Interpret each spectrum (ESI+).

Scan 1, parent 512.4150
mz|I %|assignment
57.0693|3|
73.0641|16|C4H9O+
85.1021|3|
89.0595|100|C4H9O2+
115.1408|10|
133.0863|46|C6H13O3+
177.1116|37|C8H17O4+
257.2472|8|C16H33O2+
310.1903|9|
327.1981|9|
389.1648|5|
495.3868|27|C26H55O8+
496.3899|7|
506.6936|4|
Annotation?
Tentatively Dodecylheptaglycol, CCCCCCCCCCCCOCCOCCOCCOCCOCCOCCOCCO or a related isomer (C26H54O8, [M+NH4]+). Likely class: Organooxygen compounds. Retention 5.1 min.
Structure candidates for C26H54O8 [M+NH4]+, most likely first: Dodecylheptaglycol, CCCCCCCCCCCCOCCOCCOCCOCCOCCOCCOCCO 0.67; not listed 0.33

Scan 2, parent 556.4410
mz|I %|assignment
57.0695|100|C4H9+
58.0757|39|
58.0839|7|
71.0870|67|
81.0682|28|
87.0440|49|C4H7O2+
89.0589|45|C4H9O2+
334.8419|13|
397.0117|5|
What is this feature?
Ion C28H62NO9+, likely [M+NH4]+ of C28H58O9; structure open. A better scan would help confirm this. Retention 5.1 min.
Structure candidates for C28H58O9 [M+NH4]+, most likely first: Octaethylene glycol monododecyl ether, CCCCCCCCCCCCOCCOCCOCCOCCOCCOCCOCCOCCO 0.45; CCCCCCOCCOCCOCCOCCOCCOCCOCCOCCOCCCCCC 0.03; not listed 0.52

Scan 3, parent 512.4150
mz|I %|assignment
57.0696|100|C4H9+
71.0865|24|
81.9586|20|
83.0863|8|C6H11+
85.1019|17|C6H13+
Which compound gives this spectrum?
Ion formula probably C26H58NO8+. Retention 5.1 min.
Structure candidates for C26H54O8 [M+NH4]+, most likely first: Dodecylheptaglycol, CCCCCCCCCCCCOCCOCCOCCOCCOCCOCCOCCO 0.29; not listed 0.71

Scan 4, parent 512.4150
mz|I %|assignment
64.0144|11|
83.0847|10|C6H11+
87.0441|9|C4H7O2+
89.0592|100|C4H9O2+
90.0619|10|
97.1022|6|
124.0468|13|
133.0852|77|C6H13O3+
171.1718|8|
178.1116|9|
327.2012|29|C14H31O8+
328.2025|12|
402.0824|6|
495.3923|24|
Which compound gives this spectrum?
Ion C26H58NO8+, likely [M+NH4]+ of C26H54O8; structure open. A better scan would help confirm this. Retention 5.1 min.
Structure candidates for C26H54O8 [M+NH4]+, most likely first: Dodecylheptaglycol, CCCCCCCCCCCCOCCOCCOCCOCCOCCOCCOCCO 0.35; not listed 0.65

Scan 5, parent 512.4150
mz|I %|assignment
57.0703|40|C4H9+
69.0731|23|
71.0863|100|C5H11+
73.0652|23|C4H9O+
85.0983|33|
86.1060|35|
87.0441|29|C4H7O2+
89.0594|81|C4H9O2+
90.0629|34|
91.0745|25|C4H11O2+
328.9923|11|
355.1258|11|
419.7708|8|
495.2606|18|
What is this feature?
Ion C26H58NO8+, likely [M+NH4]+ of C26H54O8; structure open. Retention 5.1 min.
Structure candidates for C26H54O8 [M+NH4]+, most likely first: Dodecylheptaglycol, CCCCCCCCCCCCOCCOCCOCCOCCOCCOCCOCCO 0.53; not listed 0.47

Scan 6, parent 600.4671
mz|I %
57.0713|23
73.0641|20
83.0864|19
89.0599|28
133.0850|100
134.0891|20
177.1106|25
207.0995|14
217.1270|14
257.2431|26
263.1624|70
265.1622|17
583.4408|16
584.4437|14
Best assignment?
Tentatively Polidocanol, CCCCCCCCCCCCOCCOCCOCCOCCOCCOCCOCCOCCOCCO or a related isomer (C30H62O10, [M+NH4]+). Retention 5.1 min.

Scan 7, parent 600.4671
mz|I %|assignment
57.0697|34|C4H9+
71.0856|29|C5H11+
73.0291|4|C3H5O2+
86.1035|8|
87.0448|6|C4H7O2+
89.0588|37|C4H9O2+
90.0689|10|
121.0647|21|C8H9O+
157.0997|10|
163.0774|4|
177.1277|100|C12H17O+
219.1362|11|
What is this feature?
Ion formula probably C30H66NO10+. Retention 5.1 min.
Structure candidates for C30H62O10 [M+NH4]+, most likely first: Polidocanol, CCCCCCCCCCCCOCCOCCOCCOCCOCCOCCOCCOCCOCCO 0.29; not listed 0.71

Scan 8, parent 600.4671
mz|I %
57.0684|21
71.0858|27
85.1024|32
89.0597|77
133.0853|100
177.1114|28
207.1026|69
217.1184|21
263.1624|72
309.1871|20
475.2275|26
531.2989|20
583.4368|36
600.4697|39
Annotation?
Tentatively Polidocanol, CCCCCCCCCCCCOCCOCCOCCOCCOCCOCCOCCOCCOCCO or a related isomer (C30H62O10, [M+NH4]+). Retention 5.1 min.

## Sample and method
Sample origin: Tunicata
Acquired on: 6545 Q-TOF LC/MS
Preparation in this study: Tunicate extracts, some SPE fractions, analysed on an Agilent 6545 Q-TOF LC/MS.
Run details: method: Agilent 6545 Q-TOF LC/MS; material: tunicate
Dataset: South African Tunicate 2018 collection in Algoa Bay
